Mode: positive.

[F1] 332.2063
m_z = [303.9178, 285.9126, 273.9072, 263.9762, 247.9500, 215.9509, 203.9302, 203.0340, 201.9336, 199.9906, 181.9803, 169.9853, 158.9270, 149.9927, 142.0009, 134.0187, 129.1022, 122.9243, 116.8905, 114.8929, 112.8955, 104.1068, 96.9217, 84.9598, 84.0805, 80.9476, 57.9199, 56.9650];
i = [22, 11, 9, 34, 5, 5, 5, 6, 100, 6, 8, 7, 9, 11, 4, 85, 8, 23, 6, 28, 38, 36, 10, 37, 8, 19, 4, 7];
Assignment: By mass alone: 129.1022 C6H13N2O+, 104.1068 C5H14NO+, 84.0805 C5H10N+. Often a marker: 104.1068 (choline); isomers are possible. No confident formula. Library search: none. Retention time: 0.2 min.

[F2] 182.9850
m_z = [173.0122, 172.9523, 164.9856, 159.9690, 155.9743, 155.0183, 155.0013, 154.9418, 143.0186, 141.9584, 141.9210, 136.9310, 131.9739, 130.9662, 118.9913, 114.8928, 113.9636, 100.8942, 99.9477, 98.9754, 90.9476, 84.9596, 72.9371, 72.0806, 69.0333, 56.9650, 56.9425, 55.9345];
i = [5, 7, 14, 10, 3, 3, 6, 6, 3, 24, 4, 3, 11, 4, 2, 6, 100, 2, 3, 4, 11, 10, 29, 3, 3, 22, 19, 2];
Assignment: Reads as inorganic or metal-containing ion. (p = 0.80). Retention time: 0.2 min.

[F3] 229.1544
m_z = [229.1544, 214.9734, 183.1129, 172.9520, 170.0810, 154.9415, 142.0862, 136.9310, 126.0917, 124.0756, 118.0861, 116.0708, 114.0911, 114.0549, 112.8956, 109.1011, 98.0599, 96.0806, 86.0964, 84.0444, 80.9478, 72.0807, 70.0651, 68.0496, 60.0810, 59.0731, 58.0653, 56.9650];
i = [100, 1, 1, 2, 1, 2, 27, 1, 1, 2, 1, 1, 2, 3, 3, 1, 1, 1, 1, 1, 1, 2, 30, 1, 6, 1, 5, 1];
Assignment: [M]+ of C11H21N2O3; best candidate, uncertain: Tmap, CC(C(=O)N1CCCC1C(=O)[O-])[N+](C)(C)C. (p = 0.68). Retention time: 0.3 min.
Structure candidates for C11H20N2O3 [M]+, most likely first: Tmap, CC(C(=O)N1CCCC1C(=O)[O-])[N+](C)(C)C (0.68); not listed (0.32)
Peaks: 229.1544 = C11H21N2O3+ (precursor); 142.0862 = C7H12NO2+ (loss of C4H9NO); 124.0756 = C7H10NO+ (loss of C4H11NO2); 114.0911 = C6H12NO+ (loss of C5H9NO2); 114.0549 = C5H8NO2+ (loss of C6H13NO); 72.0807 = C4H10N+ (loss of C7H11NO3); 70.0651 = C4H8N+ (loss of C7H13NO3); 60.0810 = C3H10N+ (loss of C8H11NO3); 58.0653 = C3H8N+ (loss of C8H13NO3)

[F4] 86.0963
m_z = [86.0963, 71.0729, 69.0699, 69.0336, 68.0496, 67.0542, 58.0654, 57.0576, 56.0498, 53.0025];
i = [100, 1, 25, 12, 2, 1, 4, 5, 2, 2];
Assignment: Likely formula C5H11N ([M+H]+, ion C5H12N+). (p = 0.80). Retention time: 0.3 min.
Structure candidates for C5H11N [M+H]+, most likely first: pentan-2-imine, CCCC(C)=N (0.07); Piperidine, C1CCNCC1 (0.07); not listed (0.86)
Peaks: 86.0963 = C5H12N+ (precursor); 69.0699 = C5H9+ (loss of NH3); 58.0654 = C3H8N+ (loss of C2H4); 56.0498 = C3H6N+ (loss of C2H6)

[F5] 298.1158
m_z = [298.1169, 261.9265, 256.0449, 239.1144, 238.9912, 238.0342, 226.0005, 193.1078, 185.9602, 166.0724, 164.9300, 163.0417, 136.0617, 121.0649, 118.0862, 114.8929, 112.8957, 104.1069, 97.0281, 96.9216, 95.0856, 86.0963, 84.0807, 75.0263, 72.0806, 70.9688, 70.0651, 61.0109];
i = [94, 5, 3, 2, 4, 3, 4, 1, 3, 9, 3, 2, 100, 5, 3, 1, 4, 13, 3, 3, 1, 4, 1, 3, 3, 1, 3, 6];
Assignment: Ion formula probably C11H21KN3O4+. This ion alone may not settle the call. Retention time: 0.3 min.

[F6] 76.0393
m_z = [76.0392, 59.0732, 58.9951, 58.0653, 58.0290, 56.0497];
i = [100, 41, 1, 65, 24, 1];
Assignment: Likely formula C2H5NO2 ([M+H]+, ion C2H6NO2+). Retention time: 0.3 min.

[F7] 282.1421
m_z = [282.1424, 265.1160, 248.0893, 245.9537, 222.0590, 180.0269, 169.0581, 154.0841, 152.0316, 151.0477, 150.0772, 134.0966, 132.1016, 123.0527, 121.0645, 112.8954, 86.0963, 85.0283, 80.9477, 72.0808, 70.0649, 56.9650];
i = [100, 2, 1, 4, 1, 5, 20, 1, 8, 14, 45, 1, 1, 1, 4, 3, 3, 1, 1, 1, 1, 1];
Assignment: Likely formula C11H21N3O4 ([M+Na]+, ion C11H21N3NaO4+). This ion alone may not settle the call. (p = 0.92). Retention time: 0.3 min.
Peaks: 282.1424 = C11H21N3NaO4+ (precursor); 180.0269 = C6H7NNaO4+ (loss of C5H14N2); 169.0581 = C5H10N2NaO3+ (loss of C6H11NO); 152.0316 = C5H7NNaO3+ (loss of C6H14N2O); 151.0477 = C5H8N2NaO2+ (loss of C6H13NO2); 121.0645 = C8H9O+ (loss of C3H12N3NaO3); 86.0963 = C5H12N+ (loss of C6H9N2NaO4)

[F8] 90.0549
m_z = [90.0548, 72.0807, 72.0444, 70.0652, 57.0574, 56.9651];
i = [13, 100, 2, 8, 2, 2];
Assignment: Ion formula C3H8NO2+; adduct and structure open. May be an in-source fragment. Some main peaks are unassigned, so the spectrum may be mixed. Retention time: 0.4 min.

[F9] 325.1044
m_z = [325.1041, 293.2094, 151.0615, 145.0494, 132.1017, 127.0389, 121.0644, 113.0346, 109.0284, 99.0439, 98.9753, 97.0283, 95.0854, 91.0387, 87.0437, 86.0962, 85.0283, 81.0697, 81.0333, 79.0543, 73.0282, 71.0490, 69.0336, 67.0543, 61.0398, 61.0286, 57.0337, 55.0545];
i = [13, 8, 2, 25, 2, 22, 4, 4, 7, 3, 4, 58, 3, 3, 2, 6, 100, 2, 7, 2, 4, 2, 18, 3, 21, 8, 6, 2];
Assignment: By mass alone: 145.0494 C6H9O4+, 127.0389 C6H7O3+, 109.0284 C6H5O2+, 97.0283 C5H5O2+, 86.0962 C5H12N+, 85.0283 C4H5O2+, 81.0333 C5H5O+, 69.0336 C4H5O+, 61.0286 C2H5O2+, 57.0337 C3H5O+. No confident formula. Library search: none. Retention time: 0.4 min.

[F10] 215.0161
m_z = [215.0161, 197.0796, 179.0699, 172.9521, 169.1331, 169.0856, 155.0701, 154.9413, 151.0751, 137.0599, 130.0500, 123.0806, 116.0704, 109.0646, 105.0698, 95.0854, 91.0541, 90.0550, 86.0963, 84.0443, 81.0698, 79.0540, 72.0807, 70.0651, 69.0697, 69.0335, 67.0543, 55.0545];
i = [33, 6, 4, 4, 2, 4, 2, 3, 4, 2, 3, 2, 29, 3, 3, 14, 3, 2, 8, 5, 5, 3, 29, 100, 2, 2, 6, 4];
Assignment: No confident formula. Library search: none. Retention time: 0.4 min.

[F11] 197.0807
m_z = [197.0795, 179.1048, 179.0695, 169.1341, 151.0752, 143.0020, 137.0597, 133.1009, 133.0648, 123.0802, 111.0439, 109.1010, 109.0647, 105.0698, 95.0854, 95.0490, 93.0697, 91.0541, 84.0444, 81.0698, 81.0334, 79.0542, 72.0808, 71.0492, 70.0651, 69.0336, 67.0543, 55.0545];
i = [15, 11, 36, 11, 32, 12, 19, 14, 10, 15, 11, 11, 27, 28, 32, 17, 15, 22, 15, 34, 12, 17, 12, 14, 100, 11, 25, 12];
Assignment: Precursor loses H2O to 179.0695, CH2O2 to 151.0752, C2H4O2 to 137.0597, C2H2O3 to 123.0802. By mass alone: 151.0752 C9H11O2+, 137.0597 C8H9O2+, 123.0802 C8H11O+, 111.0439 C6H7O2+, 109.1010 C8H13+, 109.0647 C7H9O+, 105.0698 C8H9+, 95.0854 C7H11+, 95.0490 C6H7O+, 93.0697 C7H9+, 91.0541 C7H7+, 81.0698 C6H9+, 81.0334 C5H5O+, 79.0542 C6H7+, 71.0492 C4H7O+, 69.0336 C4H5O+, 67.0543 C5H7+, 55.0545 C4H7+. Often a marker: 91.0541 (benzyl or tropylium); isomers are possible. No confident formula. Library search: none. Retention time: 0.4 min.

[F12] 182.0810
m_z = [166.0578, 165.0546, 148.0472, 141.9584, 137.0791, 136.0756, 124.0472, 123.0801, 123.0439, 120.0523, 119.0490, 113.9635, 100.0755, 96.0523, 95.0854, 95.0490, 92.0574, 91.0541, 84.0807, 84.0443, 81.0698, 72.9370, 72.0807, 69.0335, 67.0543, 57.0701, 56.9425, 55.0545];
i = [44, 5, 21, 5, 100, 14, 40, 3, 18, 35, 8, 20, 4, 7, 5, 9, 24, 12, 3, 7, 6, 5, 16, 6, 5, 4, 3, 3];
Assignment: Ion formula C9H12NO3+; adduct and structure open. Some main peaks are unassigned, so the spectrum may be mixed. Retention time: 0.4 min.

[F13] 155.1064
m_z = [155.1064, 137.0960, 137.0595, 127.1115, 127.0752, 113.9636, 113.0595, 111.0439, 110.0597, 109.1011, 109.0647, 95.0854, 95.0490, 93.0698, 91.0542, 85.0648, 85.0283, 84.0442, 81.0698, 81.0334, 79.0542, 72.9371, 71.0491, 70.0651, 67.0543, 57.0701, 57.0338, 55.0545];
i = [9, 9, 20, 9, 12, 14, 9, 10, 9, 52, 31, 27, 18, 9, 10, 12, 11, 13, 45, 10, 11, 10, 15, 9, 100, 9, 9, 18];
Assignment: Likely formula C9H14O2 ([M+H]+, ion C9H15O2+). (p = 0.84). Retention time: 0.4 min.
Peaks: 155.1064 = C9H15O2+ (precursor); 137.0960 = C9H13O+ (loss of H2O); 127.1115 = C8H15O+ (loss of CO); 127.0752 = C7H11O2+ (loss of C2H4); 113.0595 = C6H9O2+ (loss of C3H6); 111.0439 = C6H7O2+ (loss of C3H8); 109.1011 = C8H13+ (loss of CH2O2); 109.0647 = C7H9O+ (loss of C2H6O); 95.0854 = C7H11+ (loss of C2H4O2); 95.0490 = C6H7O+ (loss of C3H8O); 93.0698 = C7H9+ (loss of C2H6O2); 91.0542 = C7H7+ (loss of C2H8O2); 85.0648 = C5H9O+ (loss of C4H6O); 85.0283 = C4H5O2+ (loss of C5H10); 81.0698 = C6H9+ (loss of C3H6O2); 81.0334 = C5H5O+ (loss of C4H10O); 79.0542 = C6H7+ (loss of C3H8O2); 71.0491 = C4H7O+ (loss of C5H8O); 67.0543 = C5H7+ (loss of C4H8O2); 57.0701 = C4H9+ (loss of C5H6O2); 57.0338 = C3H5O+ (loss of C6H10O); 55.0545 = C4H7+ (loss of C5H8O2)

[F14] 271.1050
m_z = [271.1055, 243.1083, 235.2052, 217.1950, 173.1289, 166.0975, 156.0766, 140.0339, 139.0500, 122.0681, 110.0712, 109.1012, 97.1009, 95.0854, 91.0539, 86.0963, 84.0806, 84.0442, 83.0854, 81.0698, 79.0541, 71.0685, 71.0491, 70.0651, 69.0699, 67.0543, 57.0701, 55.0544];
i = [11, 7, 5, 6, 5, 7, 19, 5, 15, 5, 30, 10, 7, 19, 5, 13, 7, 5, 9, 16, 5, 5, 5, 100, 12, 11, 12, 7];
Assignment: By mass alone: 166.0975 C8H12N3O+, 156.0766 C6H10N3O2+, 139.0500 C6H7N2O2+, 110.0712 C5H8N3+, 109.1012 C8H13+, 97.1009 C7H13+, 95.0854 C7H11+, 86.0963 C5H12N+, 84.0806 C5H10N+, 83.0854 C6H11+, 81.0698 C6H9+, 71.0491 C4H7O+, 70.0651 C4H8N+, 69.0699 C5H9+, 67.0543 C5H7+, 57.0701 C4H9+, 55.0544 C4H7+. Often a marker: 110.0712 (histidine immonium), 70.0651 (proline immonium); isomers are possible. No confident formula. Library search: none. Retention time: 0.4 min.

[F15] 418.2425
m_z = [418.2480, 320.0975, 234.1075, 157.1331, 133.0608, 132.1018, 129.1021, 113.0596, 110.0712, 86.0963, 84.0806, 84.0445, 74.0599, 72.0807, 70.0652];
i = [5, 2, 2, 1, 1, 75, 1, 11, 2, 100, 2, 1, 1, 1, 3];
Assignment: Ion formula probably C20H36NO8+. (p = 0.57). Retention time: 0.4 min.
Peaks: 418.2480 = C20H36NO8+ (precursor); 132.1018 = C6H14NO2+; 113.0596 = C6H9O2+; 86.0963 = C5H12N+

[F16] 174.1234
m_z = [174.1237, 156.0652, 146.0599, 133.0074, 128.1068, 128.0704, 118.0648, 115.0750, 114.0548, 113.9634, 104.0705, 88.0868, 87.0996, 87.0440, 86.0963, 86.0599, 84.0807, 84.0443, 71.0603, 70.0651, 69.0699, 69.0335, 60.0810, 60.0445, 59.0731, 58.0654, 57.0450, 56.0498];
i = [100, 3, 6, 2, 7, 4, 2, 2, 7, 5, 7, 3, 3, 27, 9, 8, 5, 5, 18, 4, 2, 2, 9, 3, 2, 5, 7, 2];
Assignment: Likely formula C7H15N3O2 ([M+H]+, ion C7H16N3O2+). (p = 0.86). Retention time: 0.4 min.
Structure candidates for C7H15N3O2 [M+H]+, most likely first: CN=C(NC)NCCCC(=O)O (in silico) (0.18); C[N+](C)=C(N)NCCCC(=O)[O-] (in silico) (0.03); not listed (0.79)
Peaks: 174.1237 = C7H16N3O2+ (precursor); 128.0704 = C6H10NO2+ (loss of CH6N2); 115.0750 = C6H11O2+ (loss of CH5N3); 114.0548 = C5H8NO2+ (loss of C2H8N2); 104.0705 = C4H10NO2+ (loss of C3H6N2); 88.0868 = C3H10N3+ (loss of C4H6O2); 87.0440 = C4H7O2+ (loss of C3H9N3); 86.0963 = C5H12N+ (loss of C2H4N2O2); 86.0599 = C4H8NO+ (loss of C3H8N2O); 84.0807 = C5H10N+ (loss of C2H6N2O2); 84.0443 = C4H6NO+ (loss of C3H10N2O); 71.0603 = C3H7N2+ (loss of C4H9NO2); 70.0651 = C4H8N+ (loss of C3H8N2O2); 69.0699 = C5H9+ (loss of C2H7N3O2); 69.0335 = C4H5O+ (loss of C3H11N3O); 60.0810 = C3H10N+ (loss of C4H6N2O2); 60.0445 = C2H6NO+ (loss of C5H10N2O); 58.0654 = C3H8N+ (loss of C4H8N2O2); 57.0450 = C2H5N2+ (loss of C5H11NO2); 56.0498 = C3H6N+ (loss of C4H10N2O2)

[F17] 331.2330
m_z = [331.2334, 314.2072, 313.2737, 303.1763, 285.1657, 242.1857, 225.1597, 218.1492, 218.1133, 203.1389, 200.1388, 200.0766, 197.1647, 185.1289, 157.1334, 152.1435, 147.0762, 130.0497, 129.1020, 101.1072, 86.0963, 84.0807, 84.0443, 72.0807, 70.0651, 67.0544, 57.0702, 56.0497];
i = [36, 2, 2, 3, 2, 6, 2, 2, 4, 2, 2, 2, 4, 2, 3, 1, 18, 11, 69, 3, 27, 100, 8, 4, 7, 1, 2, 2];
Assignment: Tentatively Lys-Ala-Leu, CC(C)CC(NC(=O)C(C)NC(=O)C(N)CCCCN)C(=O)O or a related isomer (C15H30N4O4, [M+H]+). (p = 0.52). Retention time: 0.4 min.
Structure candidates for C15H30N4O4 [M+H]+, most likely first: Lys-Ala-Ile, CCC(C)C(NC(=O)C(C)NC(=O)C(N)CCCCN)C(=O)O (0.30); Lys-Ala-Leu, CC(C)CC(NC(=O)C(C)NC(=O)C(N)CCCCN)C(=O)O (0.12); Lys-Ile-Ala, CCC(C)C(NC(=O)C(N)CCCCN)C(=O)NC(C)C(=O)O (0.05); not listed (0.53)
Peaks: 331.2334 = C15H31N4O4+ (precursor); 242.1857 = C12H24N3O2+ (loss of C3H7NO2); 147.0762 = C5H11N2O3+ (loss of C10H20N2O); 130.0497 = C5H8NO3+; 129.1020 = C6H13N2O+; 86.0963 = C5H12N+; 84.0807 = C5H10N+; 84.0443 = C4H6NO+; 70.0651 = C4H8N+

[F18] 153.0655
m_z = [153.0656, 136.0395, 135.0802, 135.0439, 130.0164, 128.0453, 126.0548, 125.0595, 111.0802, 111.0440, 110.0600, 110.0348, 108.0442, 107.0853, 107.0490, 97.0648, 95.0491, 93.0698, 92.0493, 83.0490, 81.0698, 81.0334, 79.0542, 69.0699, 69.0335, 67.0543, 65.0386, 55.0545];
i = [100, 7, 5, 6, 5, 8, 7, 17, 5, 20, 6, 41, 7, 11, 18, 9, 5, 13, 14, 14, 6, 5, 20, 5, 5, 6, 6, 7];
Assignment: Ion formula C7H9N2O2+; adduct and structure open. (p = 0.95). Retention time: 0.4 min.
Peaks: 153.0656 = C7H9N2O2+ (precursor); 136.0395 = C7H6NO2+ (loss of NH3); 126.0548 = C6H8NO2+ (loss of HCN); 111.0440 = C6H7O2+ (loss of CH2N2); 110.0600 = C6H8NO+ (loss of HNCO); 108.0442 = C6H6NO+ (loss of CH3NO); 97.0648 = C6H9O+ (loss of CN2O); 95.0491 = C6H7O+ (loss of CH2N2O); 92.0493 = C6H6N+ (loss of CH3NO2); 83.0490 = C5H7O+ (loss of C2H2N2O); 81.0698 = C6H9+ (loss of CN2O2); 81.0334 = C5H5O+ (loss of C2H4N2O); 79.0542 = C6H7+ (loss of CH2N2O2); 69.0699 = C5H9+ (loss of C2N2O2); 69.0335 = C4H5O+ (loss of C3H4N2O); 67.0543 = C5H7+ (loss of C2H2N2O2); 65.0386 = C5H5+ (loss of C2H4N2O2); 55.0545 = C4H7+ (loss of C3H2N2O2)

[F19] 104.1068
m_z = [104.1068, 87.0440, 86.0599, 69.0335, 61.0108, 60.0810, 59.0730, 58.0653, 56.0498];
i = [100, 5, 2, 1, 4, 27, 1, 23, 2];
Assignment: [M]+ of C5H14NO; best candidate, uncertain: Choline, C[N+](C)(C)CCO. (p = 0.69). Retention time: 0.4 min.
Structure candidates for C5H14NO [M]+, most likely first: Choline, C[N+](C)(C)CCO (0.69); not listed (0.31)
Peaks: 104.1068 = C5H14NO+ (precursor); 60.0810 = C3H10N+ (loss of C2H4O); 58.0653 = C3H8N+ (loss of C2H6O); 56.0498 = C3H6N+ (loss of C2H8O)

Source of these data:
Source: Mus musculus
MS platform: Q Exactive
Material: stomach tissue
Method: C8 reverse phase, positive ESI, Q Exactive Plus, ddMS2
Data set: Mice GIMap Stomach Positive
